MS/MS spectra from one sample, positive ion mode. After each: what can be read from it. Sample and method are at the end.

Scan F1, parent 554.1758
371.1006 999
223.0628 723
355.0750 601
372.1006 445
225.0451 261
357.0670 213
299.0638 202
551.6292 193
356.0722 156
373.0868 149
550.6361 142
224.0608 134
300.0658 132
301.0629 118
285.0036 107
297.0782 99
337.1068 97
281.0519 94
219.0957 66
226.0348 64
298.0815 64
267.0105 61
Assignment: Reads as siloxane background ion. (p = 0.95). It comes off at 326 s.

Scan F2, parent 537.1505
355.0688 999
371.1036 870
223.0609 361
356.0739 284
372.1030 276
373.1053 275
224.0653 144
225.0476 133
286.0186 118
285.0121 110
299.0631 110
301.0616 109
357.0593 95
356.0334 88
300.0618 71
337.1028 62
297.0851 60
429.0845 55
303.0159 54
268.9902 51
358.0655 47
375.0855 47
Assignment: Reads as siloxane background ion. (p = 0.95). It comes off at 326 s.

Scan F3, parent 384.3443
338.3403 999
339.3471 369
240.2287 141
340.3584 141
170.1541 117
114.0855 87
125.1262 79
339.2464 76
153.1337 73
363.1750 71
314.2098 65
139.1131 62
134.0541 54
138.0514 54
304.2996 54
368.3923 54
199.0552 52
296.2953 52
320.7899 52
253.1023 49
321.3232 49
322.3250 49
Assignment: Tentative composition C23H46NO3+. This scan alone may not settle the call. (p = 0.90). It comes off at 330 s.
Annotated peaks: 340.3584 C22H46NO+ loss of CO2 | 338.3403 C22H44NO+ loss of CH2O2 | 304.2996 C21H38N+ loss of C2H8O3 | 296.2953 C19H38NO+ loss of C4H8O2 | 240.2287 C15H30NO+ | 170.1541 C10H20NO+

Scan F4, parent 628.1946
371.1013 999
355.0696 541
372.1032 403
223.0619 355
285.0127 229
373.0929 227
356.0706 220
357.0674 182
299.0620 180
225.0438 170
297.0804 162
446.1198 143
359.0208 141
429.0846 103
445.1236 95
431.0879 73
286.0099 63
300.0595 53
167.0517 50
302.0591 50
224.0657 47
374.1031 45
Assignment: Reads as siloxane background ion. (p = 0.95). It comes off at 345 s.

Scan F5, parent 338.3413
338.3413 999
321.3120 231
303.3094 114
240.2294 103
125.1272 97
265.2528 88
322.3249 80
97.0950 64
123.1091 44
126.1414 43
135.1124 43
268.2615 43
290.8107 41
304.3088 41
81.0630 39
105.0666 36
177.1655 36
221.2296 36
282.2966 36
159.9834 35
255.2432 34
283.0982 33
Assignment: C22H44NO+; most likely C22H43NO as [M+H]+. No structure assigned. It comes off at 356 s.

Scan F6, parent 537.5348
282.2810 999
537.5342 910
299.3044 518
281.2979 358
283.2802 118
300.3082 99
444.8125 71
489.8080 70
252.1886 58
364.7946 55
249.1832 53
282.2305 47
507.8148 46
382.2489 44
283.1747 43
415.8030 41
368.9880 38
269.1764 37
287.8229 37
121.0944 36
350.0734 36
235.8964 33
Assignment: Composition C34H69N2O2+; not identified further. This scan alone may not settle the call. It comes off at 356 s.

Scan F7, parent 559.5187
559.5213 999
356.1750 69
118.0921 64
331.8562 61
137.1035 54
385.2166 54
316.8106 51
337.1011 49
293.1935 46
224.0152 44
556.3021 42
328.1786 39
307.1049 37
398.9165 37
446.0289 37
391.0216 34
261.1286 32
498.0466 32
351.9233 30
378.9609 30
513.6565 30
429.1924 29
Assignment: Tentative composition C34H68N2NaO2+. This ion alone may not settle the call. It comes off at 359 s.

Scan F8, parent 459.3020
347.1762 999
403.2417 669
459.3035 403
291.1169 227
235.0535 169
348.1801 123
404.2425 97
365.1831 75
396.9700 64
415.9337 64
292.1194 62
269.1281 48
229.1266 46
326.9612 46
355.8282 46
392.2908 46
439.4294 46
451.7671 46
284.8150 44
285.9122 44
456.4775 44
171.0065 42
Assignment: [M+H]+ of C28H43O3P; best candidate, uncertain: bis(2,4-ditert-butylphenyl) hydrogen phosphite, CC(C)(C)c1ccc(OP(O)Oc2ccc(C(C)(C)C)cc2C(C)(C)C)c(C(C)(C)C)c1. Class: Benzene and substituted derivatives. (p = 0.51). It comes off at 359 s.
Chance of each structure for C28H43O3P [M+H]+: bis(2,4-ditert-butylphenyl) hydrogen phosphite, CC(C)(C)c1ccc(OP(O)Oc2ccc(C(C)(C)C)cc2C(C)(C)C)c(C(C)(C)C)c1: 0.51 | bis(2,6-ditert-butylphenyl) hydrogen phosphite, CC(C)(C)c1cccc(C(C)(C)C)c1OP(O)Oc1c(C(C)(C)C)cccc1C(C)(C)C: 0.03 | none of these: 0.46
Annotated peaks: 459.3035 C28H44O3P+ precursor | 403.2417 C24H36O3P+ loss of C4H8 | 347.1762 C20H28O3P+ | 269.1281 C14H22O3P+

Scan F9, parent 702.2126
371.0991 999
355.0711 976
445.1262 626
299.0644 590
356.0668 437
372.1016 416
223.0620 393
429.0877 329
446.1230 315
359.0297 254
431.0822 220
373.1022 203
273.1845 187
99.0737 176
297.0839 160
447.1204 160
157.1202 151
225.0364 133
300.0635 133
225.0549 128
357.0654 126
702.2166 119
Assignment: Reads as siloxane background ion. (p = 0.95). It comes off at 364 s.

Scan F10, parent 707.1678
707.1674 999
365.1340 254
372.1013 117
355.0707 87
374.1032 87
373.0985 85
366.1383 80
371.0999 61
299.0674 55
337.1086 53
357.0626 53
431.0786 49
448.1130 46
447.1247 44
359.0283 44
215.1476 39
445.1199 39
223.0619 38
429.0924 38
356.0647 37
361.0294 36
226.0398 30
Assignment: Candidate ion formulas, none certain: C32H35O16S+ (100% of fragment height). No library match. It comes off at 364 s.

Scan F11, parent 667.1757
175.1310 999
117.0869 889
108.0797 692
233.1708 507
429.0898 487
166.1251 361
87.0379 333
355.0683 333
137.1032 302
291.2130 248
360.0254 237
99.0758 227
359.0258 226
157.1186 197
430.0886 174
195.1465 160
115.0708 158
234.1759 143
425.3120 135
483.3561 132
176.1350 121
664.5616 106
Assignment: Reads as siloxane background ion. This scan alone may not settle the call. (p = 0.93). It comes off at 364 s.

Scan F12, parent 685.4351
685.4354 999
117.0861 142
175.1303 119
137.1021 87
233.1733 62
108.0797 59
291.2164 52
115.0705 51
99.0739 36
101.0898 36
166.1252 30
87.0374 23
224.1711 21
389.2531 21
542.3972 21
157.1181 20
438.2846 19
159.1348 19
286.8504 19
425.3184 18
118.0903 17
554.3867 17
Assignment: Composition C42H63NaO4P+; not identified further. This ion alone may not settle the call. It comes off at 379 s.

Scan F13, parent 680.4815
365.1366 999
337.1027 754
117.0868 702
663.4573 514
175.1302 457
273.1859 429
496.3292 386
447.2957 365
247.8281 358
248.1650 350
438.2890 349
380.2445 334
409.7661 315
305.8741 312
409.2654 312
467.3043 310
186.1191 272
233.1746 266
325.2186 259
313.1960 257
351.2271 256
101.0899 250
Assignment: Tentative composition C42H67NO4P+. This scan alone may not settle the call. It comes off at 381 s.

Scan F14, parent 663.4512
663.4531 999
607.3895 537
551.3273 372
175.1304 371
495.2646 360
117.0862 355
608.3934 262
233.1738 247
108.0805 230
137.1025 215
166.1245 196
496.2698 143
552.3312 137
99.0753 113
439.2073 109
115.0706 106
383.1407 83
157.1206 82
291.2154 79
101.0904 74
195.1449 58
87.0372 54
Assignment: [M+H]+ of C42H63O4P; best candidate, uncertain: Tris(2,4-di-tert-butylphenyl)phosphate, CC(C)(C)c1ccc(OP(=O)(Oc2ccc(C(C)(C)C)cc2C(C)(C)C)Oc2ccc(C(C)(C)C)cc2C(C)(C)C)c(C(C)(C)C)c1. It comes off at 382 s.

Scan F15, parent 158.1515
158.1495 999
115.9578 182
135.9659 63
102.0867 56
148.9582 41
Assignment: Reads as inorganic or metal-containing ion. This scan alone may not settle the call. (p = 0.74). It comes off at 383 s.

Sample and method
Acquired on: maXis
Study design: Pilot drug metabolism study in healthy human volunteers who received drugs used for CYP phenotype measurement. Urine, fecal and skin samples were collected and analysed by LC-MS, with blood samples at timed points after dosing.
Run type: blank
Title: DrugMetabolism
Keywords: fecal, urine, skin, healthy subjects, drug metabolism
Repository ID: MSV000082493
